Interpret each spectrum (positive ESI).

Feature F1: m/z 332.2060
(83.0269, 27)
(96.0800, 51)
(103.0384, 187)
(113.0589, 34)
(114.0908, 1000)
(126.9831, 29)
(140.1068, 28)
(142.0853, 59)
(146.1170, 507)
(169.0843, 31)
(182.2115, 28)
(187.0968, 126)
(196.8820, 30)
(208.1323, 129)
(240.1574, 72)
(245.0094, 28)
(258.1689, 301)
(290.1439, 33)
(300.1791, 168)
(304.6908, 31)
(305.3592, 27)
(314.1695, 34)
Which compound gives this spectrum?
Likely formula C16H29NO6 ([M+H]+, ion C16H30NO6+). Eluted at 266 s.
Peak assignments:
96.0800 C6H10N+
103.0384 C4H7O3+
114.0908 C6H12NO+
142.0853 C7H12NO2+
146.1170 C7H16NO2+
240.1574 C13H22NO3+ loss of C3H8O3
258.1689 C13H24NO4+ loss of C3H6O2
300.1791 C15H26NO5+ loss of CH4O

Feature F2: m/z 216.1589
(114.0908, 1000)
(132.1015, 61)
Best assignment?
[M+H]+ of C11H21NO3; a weak lead is 6-(pentanoylamino)hexanoic acid, CCCCC(=O)NCCCCCC(=O)O or something close to it. Likely class: Fatty Acyls. Eluted at 270 s.
Candidates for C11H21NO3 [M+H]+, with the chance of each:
6-(3-methylbutanoylamino)hexanoic acid, CC(C)CC(=O)NCCCCCC(=O)O (7%)
6-(pentanoylamino)hexanoic acid, CCCCC(=O)NCCCCCC(=O)O (5%)
4-methyl-5-(2-methylbutanoylamino)pentanoic acid, CCC(C)C(=O)NCC(C)CCC(=O)O (3%)
something else (85%)
Peak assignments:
114.0908 C6H12NO+
132.1015 C6H14NO2+ loss of C5H8O

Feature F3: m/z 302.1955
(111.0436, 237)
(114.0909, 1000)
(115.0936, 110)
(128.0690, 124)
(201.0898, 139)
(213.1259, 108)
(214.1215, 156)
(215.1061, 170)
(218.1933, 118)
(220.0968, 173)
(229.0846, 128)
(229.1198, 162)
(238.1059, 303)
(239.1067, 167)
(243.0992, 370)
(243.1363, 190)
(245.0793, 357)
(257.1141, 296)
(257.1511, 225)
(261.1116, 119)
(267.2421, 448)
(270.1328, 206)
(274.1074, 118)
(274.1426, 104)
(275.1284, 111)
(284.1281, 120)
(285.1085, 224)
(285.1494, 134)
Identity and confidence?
Ion formula probably C15H28NO5+. Eluted at 271 s.

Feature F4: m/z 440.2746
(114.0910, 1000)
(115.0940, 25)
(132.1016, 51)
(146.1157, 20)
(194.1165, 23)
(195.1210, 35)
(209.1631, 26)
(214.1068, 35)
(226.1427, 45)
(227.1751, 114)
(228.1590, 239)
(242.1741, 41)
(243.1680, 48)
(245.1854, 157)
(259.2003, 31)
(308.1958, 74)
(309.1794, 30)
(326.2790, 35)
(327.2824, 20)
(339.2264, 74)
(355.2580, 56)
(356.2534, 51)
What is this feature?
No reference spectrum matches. Tentative formulas, best first: C22H38N3O6+ (93% of fragment height). The first would be C22H37N3O6 as [M+H]+. If C22H38N3O6+: fragment formulas: 356.2534 C18H34N3O4+, 355.2580 C19H35N2O4+, 339.2264 C18H31N2O4+, 308.1958 C16H26N3O3+, 245.1854 C12H25N2O3+, 242.1741 C13H24NO3+, 228.1590 C12H22NO3+, 227.1751 C12H23N2O2+, 226.1427 C12H20NO3+, 132.1016 C6H14NO2+, 114.0910 C6H12NO+. Eluted at 271 s.

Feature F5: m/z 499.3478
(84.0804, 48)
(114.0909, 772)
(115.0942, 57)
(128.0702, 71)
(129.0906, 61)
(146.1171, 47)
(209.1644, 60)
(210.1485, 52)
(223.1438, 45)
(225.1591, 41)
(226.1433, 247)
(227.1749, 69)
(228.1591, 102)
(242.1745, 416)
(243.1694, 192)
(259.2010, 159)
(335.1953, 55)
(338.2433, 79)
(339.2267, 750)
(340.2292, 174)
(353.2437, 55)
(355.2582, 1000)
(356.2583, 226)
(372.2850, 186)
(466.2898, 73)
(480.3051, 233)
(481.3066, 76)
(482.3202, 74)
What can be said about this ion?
Ion formula probably C25H47N4O6+. Eluted at 281 s.
Peak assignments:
84.0804 C5H10N+
114.0909 C6H12NO+
128.0702 C6H10NO2+
129.0906 C7H13O2+
146.1171 C7H16NO2+
209.1644 C12H21N2O+
210.1485 C12H20NO2+
223.1438 C12H19N2O2+
225.1591 C12H21N2O2+
226.1433 C12H20NO3+
227.1749 C12H23N2O2+
228.1591 C12H22NO3+
242.1745 C13H24NO3+
243.1694 C12H23N2O3+
259.2010 C13H27N2O3+
338.2433 C18H32N3O3+
339.2267 C18H31N2O4+
355.2582 C19H35N2O4+
356.2583 C23H34NO2+
372.2850 C19H38N3O4+
482.3202 C25H44N3O6+ loss of NH3

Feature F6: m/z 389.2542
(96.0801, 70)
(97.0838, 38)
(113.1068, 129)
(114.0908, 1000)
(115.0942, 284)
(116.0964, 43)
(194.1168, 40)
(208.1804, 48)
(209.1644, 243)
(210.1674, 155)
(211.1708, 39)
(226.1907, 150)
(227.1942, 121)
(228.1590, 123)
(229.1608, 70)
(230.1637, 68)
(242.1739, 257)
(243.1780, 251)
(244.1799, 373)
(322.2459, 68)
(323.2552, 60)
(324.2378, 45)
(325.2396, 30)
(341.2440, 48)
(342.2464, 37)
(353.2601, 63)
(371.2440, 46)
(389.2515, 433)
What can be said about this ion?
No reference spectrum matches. Tentative formulas, best first: C21H33N4O3+ (67% of fragment height). The first would be C21H32N4O3 as [M+H]+. If C21H33N4O3+: assigned ions: 371.2440 C21H31N4O2+, 244.1799 C15H22N3+, 242.1739 C13H24NO3+, 230.1637 C14H20N3+, 228.1590 C12H22NO3+, 226.1907 C12H24N3O+, 209.1644 C12H21N2O+, 208.1804 C12H22N3+, 194.1168 C11H16NO2+, 114.0908 C6H12NO+, 113.1068 C6H13N2+, 96.0801 C6H10N+. Eluted at 289 s.

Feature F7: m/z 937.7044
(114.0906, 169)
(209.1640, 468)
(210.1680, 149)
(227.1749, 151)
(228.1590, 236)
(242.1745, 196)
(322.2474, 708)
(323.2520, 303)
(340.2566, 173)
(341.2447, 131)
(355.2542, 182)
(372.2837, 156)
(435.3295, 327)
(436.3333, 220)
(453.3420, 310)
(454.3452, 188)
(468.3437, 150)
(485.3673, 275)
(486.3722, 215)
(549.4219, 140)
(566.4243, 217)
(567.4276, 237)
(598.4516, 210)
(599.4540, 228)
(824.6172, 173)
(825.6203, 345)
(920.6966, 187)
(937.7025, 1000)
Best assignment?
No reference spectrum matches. No confident formula. By mass alone: 114.0906 C6H12NO+. Eluted at 297 s.

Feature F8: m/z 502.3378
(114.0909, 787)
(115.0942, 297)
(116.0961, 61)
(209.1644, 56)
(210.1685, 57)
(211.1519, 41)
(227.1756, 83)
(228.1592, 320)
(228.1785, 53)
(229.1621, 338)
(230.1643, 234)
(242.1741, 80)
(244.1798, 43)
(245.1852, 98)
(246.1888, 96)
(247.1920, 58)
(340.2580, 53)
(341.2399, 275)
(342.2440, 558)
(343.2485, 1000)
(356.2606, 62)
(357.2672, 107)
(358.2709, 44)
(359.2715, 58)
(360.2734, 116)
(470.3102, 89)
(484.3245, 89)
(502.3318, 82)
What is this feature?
Ion formula probably C27H44N5O4+. Eluted at 298 s.
Peak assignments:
114.0909 C6H12NO+
209.1644 C12H21N2O+
228.1592 C12H22NO3+
230.1643 C14H20N3+
242.1741 C13H24NO3+
244.1798 C15H22N3+
245.1852 C12H25N2O3+
340.2580 C18H34N3O3+
341.2399 C16H31N5O3+•
343.2485 C20H31N4O+
360.2734 C20H34N5O+
470.3102 C26H40N5O3+ loss of CH4O
484.3245 C27H42N5O3+ loss of H2O
502.3318 C27H44N5O4+ precursor

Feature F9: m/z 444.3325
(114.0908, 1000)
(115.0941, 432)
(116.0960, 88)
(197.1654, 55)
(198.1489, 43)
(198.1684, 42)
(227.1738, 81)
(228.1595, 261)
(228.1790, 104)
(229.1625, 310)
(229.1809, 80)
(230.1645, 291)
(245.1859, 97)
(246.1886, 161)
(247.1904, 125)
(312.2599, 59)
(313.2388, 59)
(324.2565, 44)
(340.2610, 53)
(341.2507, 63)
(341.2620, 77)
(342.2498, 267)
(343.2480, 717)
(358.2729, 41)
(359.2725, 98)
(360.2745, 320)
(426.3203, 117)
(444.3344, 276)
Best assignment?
Ion formula probably C25H42N5O2+. Eluted at 316 s.
Peak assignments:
114.0908 C6H12NO+
198.1489 C11H20NO2+
227.1738 C12H23N2O2+
230.1645 C14H20N3+
247.1904 C14H23N4+
343.2480 C20H31N4O+
358.2729 C23H36NO2+ loss of C2H6N4
360.2745 C20H34N5O+ loss of C5H8O
426.3203 C25H40N5O+ loss of H2O
444.3344 C25H42N5O2+ precursor

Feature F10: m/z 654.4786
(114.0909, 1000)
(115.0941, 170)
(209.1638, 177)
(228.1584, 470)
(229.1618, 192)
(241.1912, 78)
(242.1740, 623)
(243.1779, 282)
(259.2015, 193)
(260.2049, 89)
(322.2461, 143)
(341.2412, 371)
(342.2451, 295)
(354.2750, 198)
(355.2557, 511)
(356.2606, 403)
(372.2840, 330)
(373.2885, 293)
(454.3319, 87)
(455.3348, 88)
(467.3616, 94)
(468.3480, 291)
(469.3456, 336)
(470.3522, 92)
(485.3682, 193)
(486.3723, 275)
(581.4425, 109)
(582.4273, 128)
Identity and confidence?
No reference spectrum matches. No confident formula. By mass alone: 114.0909 C6H12NO+. Eluted at 331 s.

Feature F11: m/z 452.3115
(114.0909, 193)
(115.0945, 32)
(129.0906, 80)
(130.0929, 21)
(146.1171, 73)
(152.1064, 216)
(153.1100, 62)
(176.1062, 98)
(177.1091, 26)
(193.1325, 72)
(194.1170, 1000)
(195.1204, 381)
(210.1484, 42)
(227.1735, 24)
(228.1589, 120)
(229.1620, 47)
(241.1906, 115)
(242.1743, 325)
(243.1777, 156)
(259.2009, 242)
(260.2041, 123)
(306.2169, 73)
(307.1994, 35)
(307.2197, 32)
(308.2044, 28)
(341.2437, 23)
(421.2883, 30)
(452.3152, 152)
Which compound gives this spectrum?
Likely formula C24H41N3O5 ([M+H]+, ion C24H42N3O5+). Eluted at 344 s.
Peak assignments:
114.0909 C6H12NO+
129.0906 C7H13O2+
146.1171 C7H16NO2+
152.1064 C9H14NO+
176.1062 C11H14NO+
193.1325 C11H17N2O+
194.1170 C11H16NO2+
210.1484 C12H20NO2+
228.1589 C12H22NO3+
241.1906 C13H25N2O2+
242.1743 C13H24NO3+
259.2009 C13H27N2O3+
306.2169 C17H28N3O2+
452.3152 C24H42N3O5+ precursor

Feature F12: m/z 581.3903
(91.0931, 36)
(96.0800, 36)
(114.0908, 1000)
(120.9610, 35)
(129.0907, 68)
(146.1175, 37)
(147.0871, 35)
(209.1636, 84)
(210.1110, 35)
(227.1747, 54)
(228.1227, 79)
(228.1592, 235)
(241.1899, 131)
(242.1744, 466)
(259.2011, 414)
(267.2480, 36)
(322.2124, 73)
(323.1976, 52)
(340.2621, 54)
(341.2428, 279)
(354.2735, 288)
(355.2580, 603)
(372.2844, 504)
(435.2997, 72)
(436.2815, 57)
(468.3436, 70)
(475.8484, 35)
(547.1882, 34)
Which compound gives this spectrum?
Likely formula C30H52N4O7 ([M+H]+, ion C30H53N4O7+). Eluted at 354 s.
Candidates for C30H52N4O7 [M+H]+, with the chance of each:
COC(=O)CCCCCNC(=O)CCCCCNC(=O)CCCCCNC(=O)CCCCCN1C(=O)CC(C)C1=O (in silico) (14%)
something else (86%)
Peak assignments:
114.0908 C6H12NO+
129.0907 C7H13O2+
209.1636 C12H21N2O+
227.1747 C12H23N2O2+
228.1227 C11H18NO4+
228.1592 C12H22NO3+
241.1899 C13H25N2O2+
242.1744 C13H24NO3+
259.2011 C13H27N2O3+
340.2621 C23H34NO+
341.2428 C18H33N2O4+
354.2735 C19H36N3O3+
355.2580 C19H35N2O4+
372.2844 C19H38N3O4+
435.2997 C28H39N2O2+
436.2815 C28H38NO3+

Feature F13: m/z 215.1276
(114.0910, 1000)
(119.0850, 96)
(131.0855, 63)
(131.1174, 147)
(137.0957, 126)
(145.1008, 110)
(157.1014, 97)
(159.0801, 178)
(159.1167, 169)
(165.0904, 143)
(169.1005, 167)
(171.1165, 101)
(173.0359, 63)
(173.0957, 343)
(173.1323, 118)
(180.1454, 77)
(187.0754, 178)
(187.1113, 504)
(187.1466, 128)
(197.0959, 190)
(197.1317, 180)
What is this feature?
Ion formula C11H19O4+; adduct and structure open. A better scan would help confirm this. Eluted at 355 s.

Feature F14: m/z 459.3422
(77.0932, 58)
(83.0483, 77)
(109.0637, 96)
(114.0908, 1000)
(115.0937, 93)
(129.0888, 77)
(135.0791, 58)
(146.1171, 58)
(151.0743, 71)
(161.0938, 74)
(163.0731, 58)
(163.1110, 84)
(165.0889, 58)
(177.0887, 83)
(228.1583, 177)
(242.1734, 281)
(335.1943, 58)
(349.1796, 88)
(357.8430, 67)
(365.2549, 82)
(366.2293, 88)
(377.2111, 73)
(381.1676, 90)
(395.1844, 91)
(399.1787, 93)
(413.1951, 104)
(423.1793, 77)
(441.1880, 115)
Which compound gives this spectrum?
Ion formula probably C24H47N2O6+. This ion alone may not settle the call. Eluted at 361 s.
Peak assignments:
83.0483 C5H7O+
109.0637 C7H9O+
114.0908 C6H12NO+
135.0791 C9H11O+
146.1171 C7H16NO2+
151.0743 C9H11O2+
163.1110 C11H15O+
228.1583 C12H22NO3+
242.1734 C13H24NO3+

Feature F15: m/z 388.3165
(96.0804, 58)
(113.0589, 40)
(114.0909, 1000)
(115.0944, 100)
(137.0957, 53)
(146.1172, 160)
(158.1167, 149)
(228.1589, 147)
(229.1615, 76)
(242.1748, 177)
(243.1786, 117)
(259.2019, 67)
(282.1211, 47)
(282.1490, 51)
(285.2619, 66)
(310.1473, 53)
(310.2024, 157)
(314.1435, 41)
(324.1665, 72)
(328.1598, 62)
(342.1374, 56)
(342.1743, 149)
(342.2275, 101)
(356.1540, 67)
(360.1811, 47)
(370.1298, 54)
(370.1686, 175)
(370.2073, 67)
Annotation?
Ion formula probably C20H42N3O4+. Eluted at 363 s.
Peak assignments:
96.0804 C6H10N+
114.0909 C6H12NO+
137.0957 C9H13O+
146.1172 C7H16NO2+
158.1167 C8H16NO2+
228.1589 C12H22NO3+
242.1748 C13H24NO3+

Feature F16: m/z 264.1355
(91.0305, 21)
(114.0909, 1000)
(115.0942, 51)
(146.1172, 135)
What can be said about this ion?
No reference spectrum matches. Tentative formulas, best first: C11H23NO4P+ (89% of fragment height). By mass alone: 146.1172 C7H16NO2+, 114.0909 C6H12NO+. Eluted at 370 s.

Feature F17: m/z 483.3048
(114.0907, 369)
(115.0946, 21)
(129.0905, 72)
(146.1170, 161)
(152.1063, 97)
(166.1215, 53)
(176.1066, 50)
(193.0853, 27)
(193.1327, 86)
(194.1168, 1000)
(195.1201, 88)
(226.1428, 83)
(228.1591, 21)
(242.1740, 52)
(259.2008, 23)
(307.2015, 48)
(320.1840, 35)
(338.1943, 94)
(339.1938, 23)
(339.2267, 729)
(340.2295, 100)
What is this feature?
Likely formula C25H42N2O7 ([M+H]+, ion C25H43N2O7+). Eluted at 382 s.
Peak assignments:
114.0907 C6H12NO+
129.0905 C7H13O2+
146.1170 C7H16NO2+
152.1063 C9H14NO+
166.1215 C10H16NO+
176.1066 C11H14NO+
193.1327 C11H17N2O+
194.1168 C11H16NO2+
226.1428 C12H20NO3+
242.1740 C13H24NO3+
307.2015 C17H27N2O3+
338.1943 C18H28NO5+
339.2267 C18H31N2O4+

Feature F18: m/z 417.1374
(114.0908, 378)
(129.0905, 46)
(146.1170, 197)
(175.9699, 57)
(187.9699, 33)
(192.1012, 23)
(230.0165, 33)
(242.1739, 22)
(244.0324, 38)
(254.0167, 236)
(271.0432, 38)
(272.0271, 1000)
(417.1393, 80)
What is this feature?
Ion formula probably C18H30BrN2O4+. Eluted at 383 s.
Peak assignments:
114.0908 C6H12NO+
129.0905 C7H13O2+
146.1170 C7H16NO2+
175.9699 C5H7BrNO+
254.0167 C11H13BrNO+
272.0271 C11H15BrNO2+
417.1393 C18H30BrN2O4+ precursor

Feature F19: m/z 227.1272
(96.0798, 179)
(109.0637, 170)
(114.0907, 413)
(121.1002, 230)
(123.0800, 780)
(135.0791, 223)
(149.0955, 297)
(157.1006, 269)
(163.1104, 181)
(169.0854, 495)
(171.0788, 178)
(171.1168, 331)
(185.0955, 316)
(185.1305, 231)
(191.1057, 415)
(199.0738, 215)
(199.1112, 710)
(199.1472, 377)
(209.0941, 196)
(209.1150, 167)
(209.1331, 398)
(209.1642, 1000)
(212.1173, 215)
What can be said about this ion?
Ion formula probably C12H19O4+. Eluted at 384 s.

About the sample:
Source given for the study: environmental samples
Mass spectrometer: Q Exactive
Material: deep seawater dissolved organic matter
Setting: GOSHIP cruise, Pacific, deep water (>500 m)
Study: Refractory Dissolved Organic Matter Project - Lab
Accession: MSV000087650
